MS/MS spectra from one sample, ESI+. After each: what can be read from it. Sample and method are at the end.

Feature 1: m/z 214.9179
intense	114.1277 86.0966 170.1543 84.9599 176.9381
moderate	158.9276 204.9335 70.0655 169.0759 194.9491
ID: Likely inorganic or metal-containing ion. A better scan would help confirm this. Estimated probability 0.78. Retention 123 s.

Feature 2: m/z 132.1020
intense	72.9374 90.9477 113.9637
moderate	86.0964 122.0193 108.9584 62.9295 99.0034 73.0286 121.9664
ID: Ion formula C6H14NO2+; adduct and structure open. Much of the strong signal is not assigned to this ion. Retention 113 s.

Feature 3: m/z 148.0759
intense	148.0758 [C9H10NO+ (precursor)]
moderate	130.0289 130.0653 [C9H8N+ loss of H2O] 120.0809 [C8H10N+ loss of CO] 97.0076
faint	92.0495 [C6H6N+ loss of C3H4O] 120.0442 [C7H6NO+ loss of C2H4] 133.0521 [C8H7NO+•] 84.0447 [C4H6NO+ loss of C5H4] 120.0242
ID: Ion formula C9H10NO+; adduct and structure open. Class: Indoles and derivatives. Estimated probability 1.00. Retention 126 s.

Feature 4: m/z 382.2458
intense	110.0714 [C5H8N3+] 223.1560 [C11H19N4O+] 251.1501 [C12H19N4O2+]
moderate	86.0966 [C5H12N+] 178.1340 [C10H16N3+] 138.0665 [C6H8N3O+] 382.2456 [C18H32N5O4+ (precursor)] 70.0655 [C4H8N+]
faint	200.0913 [C9H14NO4+] 269.1628
ID: Tentatively CCC(C)C(NC(=O)C(NC(=O)C(N)Cc1cnc[nH]1)C(C)CC)C(=O)O or a related isomer (C18H31N5O4, [M+H]+). Class: Polypeptides. Estimated probability 0.52. Retention 128 s.
Candidates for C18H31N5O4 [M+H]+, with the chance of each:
CC(C)CC(NC(=O)C(CC(C)C)NC(=O)C(N)Cc1cnc[nH]1)C(=O)O 16%
CCC(C)C(NC(=O)C(CC(C)C)NC(=O)C(N)Cc1cnc[nH]1)C(=O)O 8%
CCC(C)C(NC(=O)C(NC(=O)C(N)Cc1cnc[nH]1)C(C)CC)C(=O)O 8%
CCC(C)C(NC(=O)C(N)Cc1cnc[nH]1)C(=O)NC(CC(C)C)C(=O)O 6%
none of these 62%

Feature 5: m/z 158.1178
intense	158.1176 [C8H16NO2+ (precursor)] 97.0649 [C6H9O+ loss of C2H7NO] 125.0025
moderate	106.9920 69.0702 [C5H9+ loss of C3H7NO2] 97.0077 97.1013 [C7H13+ loss of CH3NO2]
faint	55.0548 [C4H7+] 78.9972 140.1070 [C8H14NO+ loss of H2O]
ID: Ion formula C8H16NO2+; adduct and structure open. A better scan would help confirm this. Estimated probability 0.98. Retention 117 s.

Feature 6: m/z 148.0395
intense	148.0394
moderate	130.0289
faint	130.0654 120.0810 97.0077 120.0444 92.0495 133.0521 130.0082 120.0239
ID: C8H6NO2+; most likely C8H5NO2 as [M+H]+. No structure assigned. Retention 125 s.

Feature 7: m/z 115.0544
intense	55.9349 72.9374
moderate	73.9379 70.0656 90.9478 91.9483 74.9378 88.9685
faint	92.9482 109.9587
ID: Likely inorganic or metal-containing ion. Estimated probability 0.80. Retention 120 s.

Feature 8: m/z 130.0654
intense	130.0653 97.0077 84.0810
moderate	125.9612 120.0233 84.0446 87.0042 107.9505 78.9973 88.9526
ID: Ion formula probably C9H8N+. Much of the strong signal is not assigned to this ion. Retention 127 s.

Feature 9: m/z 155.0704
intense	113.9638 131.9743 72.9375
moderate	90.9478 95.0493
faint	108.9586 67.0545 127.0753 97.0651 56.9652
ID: Ion formula C8H11O3+; adduct and structure open. Much of the strong signal is not assigned to this ion. Retention 130 s.

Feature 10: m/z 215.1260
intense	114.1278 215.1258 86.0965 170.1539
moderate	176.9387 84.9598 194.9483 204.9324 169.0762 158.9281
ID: Likely inorganic or metal-containing ion. A better scan would help confirm this. Estimated probability 0.78. Retention 114 s.

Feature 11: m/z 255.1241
intense	255.1238 [C14H15N4O+ (precursor)]
moderate	81.0450 [C4H5N2+] 122.0714 [C6H8N3+] 123.0793 [C6H9N3+•]
faint	214.0911 55.9159 54.0675
ID: C14H15N4O+; most likely C14H14N4O as [M+H]+. No structure assigned. Estimated probability 0.72. Retention 121 s.

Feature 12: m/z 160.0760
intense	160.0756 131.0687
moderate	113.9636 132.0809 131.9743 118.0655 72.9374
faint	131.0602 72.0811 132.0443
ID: Ion formula C10H10NO+; adduct and structure open. A better scan would help confirm this. Retention 124 s.

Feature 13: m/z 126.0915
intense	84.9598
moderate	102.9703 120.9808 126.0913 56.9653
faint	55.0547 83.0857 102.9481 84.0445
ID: Ion formula C7H12NO+; adduct and structure open. A better scan would help confirm this. Much of the strong signal is not assigned to this ion. Retention 115 s.

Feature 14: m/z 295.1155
intense	136.0757 [C8H10NO+]
moderate	136.0618 [C5H6N5+] 162.0414 [C6H4N5O+]
faint	134.0810 [C5H12NO3+] 119.0490 86.0965 [C5H12N+] 116.0704 91.0544 74.0604 278.1385
ID: C11H15N6O4+; most likely C11H14N6O4 as [M+H]+. No structure assigned. Estimated probability 0.77. Retention 118 s.

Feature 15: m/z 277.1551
intense	84.0809 [C5H10N+]
moderate	144.0807 [C10H10N+] 277.1555 [C15H21N2O3+ (precursor)] 93.0701 [C7H9+]
faint	107.0854 [C8H11+] 183.0000 158.0072 258.8656 74.0332 168.1086
ID: Ion formula probably C15H21N2O3+. This ion alone may not settle the call. Estimated probability 0.73. Retention 107 s.

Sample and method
Source given for the study: environmental samples
Instrument: Q Exactive
Method: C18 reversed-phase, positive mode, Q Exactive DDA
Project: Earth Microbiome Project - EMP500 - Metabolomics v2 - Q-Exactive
